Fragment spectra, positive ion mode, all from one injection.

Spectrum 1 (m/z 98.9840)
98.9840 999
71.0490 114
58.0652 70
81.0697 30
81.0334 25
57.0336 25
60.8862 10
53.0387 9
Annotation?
Formula: undetermined. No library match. tR 16.7 min.

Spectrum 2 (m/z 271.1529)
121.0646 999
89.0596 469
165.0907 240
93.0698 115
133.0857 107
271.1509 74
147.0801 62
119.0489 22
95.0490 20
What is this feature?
Likely 2-[2-[2-(2-phenoxyethoxy)ethoxy]ethoxy]ethanol, OCCOCCOCCOCCOc1ccccc1 (C14H22O5, [M+H]+). Likely class: Phenol ethers. Estimated probability 0.77. tR 16.7 min.
Ranked candidates for C14H22O5 [M+H]+: 2-[2-[2-(2-phenoxyethoxy)ethoxy]ethoxy]ethanol, OCCOCCOCCOCCOc1ccccc1, p=0.77; not listed, p=0.23
Annotated peaks: 271.1509 precursor; 165.0907 C10H13O2+ (C4H10O3 lost); 147.0801 C10H11O+ (C4H12O4 lost); 133.0857 C6H13O3+ (C8H10O2 lost); 121.0646 C8H9O+ (C6H14O4 lost); 93.0698 C7H9+ (C7H14O5 lost); 89.0596 C4H9O2+ (C10H14O3 lost)

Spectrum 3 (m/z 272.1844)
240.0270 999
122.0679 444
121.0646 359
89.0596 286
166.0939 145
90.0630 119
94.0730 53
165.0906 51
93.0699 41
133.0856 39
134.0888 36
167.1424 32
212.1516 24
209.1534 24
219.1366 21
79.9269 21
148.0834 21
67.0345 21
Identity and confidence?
By mass alone: 89.0596 C4H9O2+. Commonly read as 89.0596 (polyethylene glycol unit), though other structures fit. Formula: undetermined. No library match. tR 16.8 min.

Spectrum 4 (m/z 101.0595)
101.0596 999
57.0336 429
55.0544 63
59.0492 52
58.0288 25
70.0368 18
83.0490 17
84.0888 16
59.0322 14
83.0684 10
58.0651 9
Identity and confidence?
Ion formula C5H9O2+; adduct and structure open. A better scan would help confirm this. Estimated probability 0.98. tR 16.9 min.
Ranked candidates: 3-hydroxyisovaleric acid, CC(C)(O)CC(=O)O as [M+H-H2O]+, p=0.27; Acetylacetone, CC(=O)CC(C)=O as [M+H]+, p=0.06; CCC(=O)C(C)=O as [M+H]+, p=0.04; 5-valerolactone, O=C1CCCCO1 as [M+H]+, p=0.03; not listed, p=0.60
Annotated peaks: 101.0596 precursor; 83.0490 C5H7O+ (H2O lost); 59.0492 C3H7O+ (C2H2O lost); 57.0336 C3H5O+ (C2H4O lost); 55.0544 C4H7+ (CH2O2 lost)

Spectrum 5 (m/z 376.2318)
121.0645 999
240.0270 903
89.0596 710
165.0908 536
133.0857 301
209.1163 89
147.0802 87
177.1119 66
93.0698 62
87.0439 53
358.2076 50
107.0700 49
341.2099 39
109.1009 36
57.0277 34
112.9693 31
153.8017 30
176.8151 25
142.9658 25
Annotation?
[M+NH4]+ of C18H30O7; a weak lead is OCCOCCOCCOCCOCCOCCOc1ccccc1 or something close to it. Likely class: Phenol ethers. Estimated probability 0.53. tR 17.0 min.
Ranked candidates for C18H30O7 [M+NH4]+: OCCOCCOCCOCCOCCOCCOc1ccccc1, p=0.41; not listed, p=0.59
Annotated peaks: 177.1119 C8H17O4+ (C10H17NO3 lost); 165.0908 C10H13O2+; 147.0802 C10H11O+; 133.0857 C6H13O3+; 121.0645 C8H9O+; 107.0700 C4H11O3+; 93.0698 C7H9+; 89.0596 C4H9O2+; 87.0439 C4H7O2+

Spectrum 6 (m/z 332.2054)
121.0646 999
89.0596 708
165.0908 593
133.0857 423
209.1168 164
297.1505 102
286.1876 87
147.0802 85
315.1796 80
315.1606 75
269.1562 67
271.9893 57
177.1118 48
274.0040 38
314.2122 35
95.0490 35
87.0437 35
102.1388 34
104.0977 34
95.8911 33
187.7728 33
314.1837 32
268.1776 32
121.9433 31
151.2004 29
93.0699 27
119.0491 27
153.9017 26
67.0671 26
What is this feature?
Likely 2-[2-[2-[2-(2-phenoxyethoxy)ethoxy]ethoxy]ethoxy]ethanol, OCCOCCOCCOCCOCCOc1ccccc1 (C16H26O6, [M+NH4]+). Likely class: Phenol ethers. Estimated probability 0.74. tR 17.0 min.
Ranked candidates for C16H26O6 [M+NH4]+: 2-[2-[2-[2-(2-phenoxyethoxy)ethoxy]ethoxy]ethoxy]ethanol, OCCOCCOCCOCCOCCOc1ccccc1, p=0.74; not listed, p=0.26
Annotated peaks: 315.1796 C16H27O6+ (NH3 lost); 177.1118 C8H17O4+ (C8H13NO2 lost); 165.0908 C10H13O2+ (C6H17NO4 lost); 147.0802 C10H11O+ (C6H19NO5 lost); 133.0857 C6H13O3+ (C10H17NO3 lost); 121.0646 C8H9O+; 89.0596 C4H9O2+

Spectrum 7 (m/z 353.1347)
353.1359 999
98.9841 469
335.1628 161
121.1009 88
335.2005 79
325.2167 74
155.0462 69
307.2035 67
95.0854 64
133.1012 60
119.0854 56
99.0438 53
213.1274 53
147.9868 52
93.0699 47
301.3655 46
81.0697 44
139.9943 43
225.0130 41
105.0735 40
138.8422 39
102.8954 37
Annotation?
Tentatively 2-[2-[2-[2-(2-phenoxyethoxy)ethoxy]ethoxy]ethoxy]ethanol, OCCOCCOCCOCCOCCOc1ccccc1 (C16H26O6, [M+K]+). Another ion of the same compound would help confirm this. Estimated probability 0.54. tR 17.1 min.
Annotated peaks: 353.1359 precursor; 213.1274 C15H17O+ (CH9KO5 lost); 155.0462 C6H12KO2+ (C10H14O4 lost); 133.1012 C10H13+; 121.1009 C9H13+; 119.0854 C9H11+; 99.0438 C5H7O2+; 98.9841 C2H4KO2+; 95.0854 C7H11+; 93.0699 C7H9+; 81.0697 C6H9+

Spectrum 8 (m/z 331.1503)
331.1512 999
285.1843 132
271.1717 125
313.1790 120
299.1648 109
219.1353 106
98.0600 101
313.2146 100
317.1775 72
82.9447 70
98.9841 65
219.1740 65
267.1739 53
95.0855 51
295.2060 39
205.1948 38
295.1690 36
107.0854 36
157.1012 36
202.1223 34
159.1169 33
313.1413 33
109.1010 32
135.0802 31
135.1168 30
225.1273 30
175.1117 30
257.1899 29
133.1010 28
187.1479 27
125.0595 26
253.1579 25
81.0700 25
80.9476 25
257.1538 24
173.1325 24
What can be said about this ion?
Best ion formula, uncertain: C17H24NaO5+. Another ion of the same compound would help confirm this. tR 17.2 min.

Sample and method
Mass spectrometer: Q Exactive HF
Preparation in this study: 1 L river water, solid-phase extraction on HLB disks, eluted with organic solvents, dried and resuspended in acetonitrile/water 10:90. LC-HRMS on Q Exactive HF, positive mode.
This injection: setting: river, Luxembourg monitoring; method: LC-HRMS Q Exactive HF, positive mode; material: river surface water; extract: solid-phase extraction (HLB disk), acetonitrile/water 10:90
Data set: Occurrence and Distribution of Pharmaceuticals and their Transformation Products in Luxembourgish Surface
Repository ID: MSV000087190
